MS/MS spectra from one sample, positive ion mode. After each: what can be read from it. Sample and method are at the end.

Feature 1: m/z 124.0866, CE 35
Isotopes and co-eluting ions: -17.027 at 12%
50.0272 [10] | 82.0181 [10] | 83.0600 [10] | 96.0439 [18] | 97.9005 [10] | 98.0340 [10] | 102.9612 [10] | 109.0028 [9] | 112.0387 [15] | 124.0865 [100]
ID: Ion formula C6H10N3+; adduct and structure open. A better scan would help confirm this. Elutes at 262 s.

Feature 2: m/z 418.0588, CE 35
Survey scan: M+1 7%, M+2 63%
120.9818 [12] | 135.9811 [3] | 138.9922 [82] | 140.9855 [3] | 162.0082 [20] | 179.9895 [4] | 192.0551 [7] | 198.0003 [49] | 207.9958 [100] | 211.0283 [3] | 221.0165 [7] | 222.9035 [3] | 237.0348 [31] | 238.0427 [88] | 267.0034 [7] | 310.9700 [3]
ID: Likely metal adduct ion. Elutes at 263 s.

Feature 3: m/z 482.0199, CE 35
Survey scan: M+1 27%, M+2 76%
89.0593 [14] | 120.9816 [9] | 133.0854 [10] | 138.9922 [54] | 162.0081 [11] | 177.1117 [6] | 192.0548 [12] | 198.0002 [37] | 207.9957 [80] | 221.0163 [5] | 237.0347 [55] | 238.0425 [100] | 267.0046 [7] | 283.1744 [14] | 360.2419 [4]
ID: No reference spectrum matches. No confident formula. Elutes at 264 s.

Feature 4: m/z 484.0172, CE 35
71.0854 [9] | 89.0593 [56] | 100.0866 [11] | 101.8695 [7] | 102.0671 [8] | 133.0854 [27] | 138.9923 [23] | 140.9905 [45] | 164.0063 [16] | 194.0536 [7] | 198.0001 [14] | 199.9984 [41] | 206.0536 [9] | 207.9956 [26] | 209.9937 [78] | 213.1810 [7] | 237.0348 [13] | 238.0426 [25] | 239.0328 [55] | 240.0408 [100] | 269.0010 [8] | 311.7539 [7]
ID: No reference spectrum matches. No confident formula. The spectrum may be mixed. Elutes at 264 s.

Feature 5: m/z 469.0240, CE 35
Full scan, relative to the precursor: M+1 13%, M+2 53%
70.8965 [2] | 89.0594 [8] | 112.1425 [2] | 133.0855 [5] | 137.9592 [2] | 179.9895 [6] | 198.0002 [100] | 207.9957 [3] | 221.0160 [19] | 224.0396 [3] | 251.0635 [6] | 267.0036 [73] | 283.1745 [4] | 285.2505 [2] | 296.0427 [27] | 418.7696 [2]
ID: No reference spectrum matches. Candidate ion formulas, none certain: C10H19N2O15P2+ (score 0.10, explains 81%). Elutes at 264 s.

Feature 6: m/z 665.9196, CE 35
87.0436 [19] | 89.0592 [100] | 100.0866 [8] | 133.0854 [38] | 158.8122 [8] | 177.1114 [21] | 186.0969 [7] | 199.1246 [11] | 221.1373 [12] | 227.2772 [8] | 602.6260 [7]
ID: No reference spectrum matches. No confident formula. The spectrum may be mixed. Elutes at 264 s.

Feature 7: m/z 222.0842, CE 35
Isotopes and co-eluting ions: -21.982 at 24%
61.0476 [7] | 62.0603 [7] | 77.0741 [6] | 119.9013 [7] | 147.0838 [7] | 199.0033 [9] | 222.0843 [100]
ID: Ion formula C8H13N3NaO3+; adduct and structure open. This ion alone may not settle the call. Elutes at 265 s.

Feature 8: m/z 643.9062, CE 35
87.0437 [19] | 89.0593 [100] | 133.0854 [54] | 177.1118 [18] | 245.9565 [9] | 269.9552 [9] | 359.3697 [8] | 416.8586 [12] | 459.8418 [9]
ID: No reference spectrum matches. No confident formula. The spectrum may be mixed. Elutes at 265 s.

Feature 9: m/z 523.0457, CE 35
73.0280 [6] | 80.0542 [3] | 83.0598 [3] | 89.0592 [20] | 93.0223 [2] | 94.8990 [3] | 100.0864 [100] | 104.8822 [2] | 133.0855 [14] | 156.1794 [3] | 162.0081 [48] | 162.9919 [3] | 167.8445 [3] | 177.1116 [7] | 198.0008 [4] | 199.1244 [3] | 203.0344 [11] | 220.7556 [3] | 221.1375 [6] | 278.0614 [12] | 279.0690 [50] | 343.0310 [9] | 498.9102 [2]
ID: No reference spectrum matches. No confident formula. The spectrum may be mixed. Elutes at 266 s.

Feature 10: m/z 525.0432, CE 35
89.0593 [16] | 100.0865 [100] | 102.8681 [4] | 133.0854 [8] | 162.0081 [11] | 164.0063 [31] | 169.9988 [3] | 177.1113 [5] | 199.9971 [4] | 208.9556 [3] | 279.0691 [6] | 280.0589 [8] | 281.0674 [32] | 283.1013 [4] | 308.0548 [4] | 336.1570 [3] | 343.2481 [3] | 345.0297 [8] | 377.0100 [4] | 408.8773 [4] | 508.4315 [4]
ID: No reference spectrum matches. No confident formula. The spectrum may be mixed. Elutes at 267 s.

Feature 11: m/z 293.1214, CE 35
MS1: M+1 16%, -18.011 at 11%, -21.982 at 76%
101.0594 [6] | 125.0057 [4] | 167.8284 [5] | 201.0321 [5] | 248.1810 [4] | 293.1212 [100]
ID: Best ion formula, uncertain: C11H18N4NaO4+. A better scan would help confirm this. Elutes at 269 s.

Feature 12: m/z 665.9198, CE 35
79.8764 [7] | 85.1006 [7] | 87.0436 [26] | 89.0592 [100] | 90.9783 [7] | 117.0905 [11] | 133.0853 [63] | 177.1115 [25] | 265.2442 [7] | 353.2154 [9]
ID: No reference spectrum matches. Candidate ion formulas, none certain: C14H19BrCl2N3O18+ (score 0.16, explains 76%). The spectrum may be mixed. Elutes at 269 s.

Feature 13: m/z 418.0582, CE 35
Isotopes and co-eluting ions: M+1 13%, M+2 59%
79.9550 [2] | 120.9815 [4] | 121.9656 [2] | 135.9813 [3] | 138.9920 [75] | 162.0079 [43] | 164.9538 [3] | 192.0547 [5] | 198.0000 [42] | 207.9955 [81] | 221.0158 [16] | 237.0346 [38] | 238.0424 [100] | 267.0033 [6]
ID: Likely metal adduct ion. Elutes at 269 s.

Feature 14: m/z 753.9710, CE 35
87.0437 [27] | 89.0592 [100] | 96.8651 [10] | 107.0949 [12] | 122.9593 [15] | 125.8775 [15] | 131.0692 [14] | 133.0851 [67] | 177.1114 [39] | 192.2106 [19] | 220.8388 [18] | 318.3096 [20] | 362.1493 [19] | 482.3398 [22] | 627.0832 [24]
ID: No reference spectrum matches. No confident formula. The spectrum may be mixed. Elutes at 269 s.

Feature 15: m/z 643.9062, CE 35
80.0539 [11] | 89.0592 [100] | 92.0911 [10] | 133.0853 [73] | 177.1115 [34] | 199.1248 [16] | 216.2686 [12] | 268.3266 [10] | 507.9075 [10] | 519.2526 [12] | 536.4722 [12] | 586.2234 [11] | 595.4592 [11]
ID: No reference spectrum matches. No confident formula. The spectrum may be mixed. Elutes at 270 s.

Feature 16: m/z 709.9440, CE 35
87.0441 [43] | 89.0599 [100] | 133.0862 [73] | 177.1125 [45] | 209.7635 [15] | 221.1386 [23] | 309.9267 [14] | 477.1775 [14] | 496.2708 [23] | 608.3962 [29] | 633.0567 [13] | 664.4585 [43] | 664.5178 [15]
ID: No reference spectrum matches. No confident formula. The spectrum may be mixed. Elutes at 270 s.

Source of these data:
Source: Homo sapiens
Mass spectrometer: Obitrap ID-X Tribrid
Time: 2-10 days (fresh, pre-placement)
Decomposition stage: Fresh
Material: tibial bone
Method: HILIC, positive ESI, metabolomics
Clinical group: deceased body donor
Data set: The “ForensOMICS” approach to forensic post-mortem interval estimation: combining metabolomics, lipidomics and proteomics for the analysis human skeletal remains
